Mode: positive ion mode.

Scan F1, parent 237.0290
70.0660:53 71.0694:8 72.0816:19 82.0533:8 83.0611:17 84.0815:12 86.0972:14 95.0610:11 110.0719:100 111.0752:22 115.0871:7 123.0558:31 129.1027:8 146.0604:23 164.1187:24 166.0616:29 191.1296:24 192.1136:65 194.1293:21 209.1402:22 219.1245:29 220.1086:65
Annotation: Likely calcium adduct ion: CaC7H12NO4Na+. This scan alone may not settle the call. Retention time: 0.7 min.

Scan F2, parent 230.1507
70.0660:100[C4H8N+] 71.0694:13 72.0817:8[C4H10N+] 84.0815:10[C5H10N+] 86.0972:21[C5H12N+] 100.0764:6[C5H10NO+] 121.0654:5[C8H9O+] 129.1028:8[C6H13N2O+] 170.0605:5 213.1240:7[C10H17N2O3+ loss of NH3] 230.1505:4[C10H20N3O3+ (precursor)]
Annotation: Likely formula C10H19N3O3 ([M+H]+, ion C10H20N3O3+). This scan alone may not settle the call. Retention time: 0.7 min.
Ranked candidates for C10H19N3O3 [M+H]+: CC(O)C1NC(=O)C(CCCCN)NC1=O (in silico): 10% | none of these: 90%

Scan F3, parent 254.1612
167.1183:7[C9H15N2O+ loss of C2H5N3O] 194.1293:14[C10H16N3O+ loss of CH4N2O] 195.1132:87[C10H15N2O2+ loss of CH5N3] 237.1350:5[C11H17N4O2+ loss of NH3] 254.1615:100[C11H20N5O2+ (precursor)]
Annotation: Tentatively Verpacamide A, NC(N)=NCCCC1NC(=O)C2CCCN2C1=O or a related isomer (C11H19N5O2, [M+H]+). Retention time: 0.7 min.
Ranked candidates for C11H19N5O2 [M+H]+: Verpacamide A, NC(N)=NCCCC1NC(=O)C2CCCN2C1=O: 60% | none of these: 40%

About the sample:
Species: Bacillus amyloliquefaciens
Mass spectrometer: Q Exactive
Preparation in this study: Strains cultured, extracted and analyzed by LC-MS/MS on a Q Exactive.
Strain: GZYCT-4
Project: Tiny Earth JGI strains Batch 1
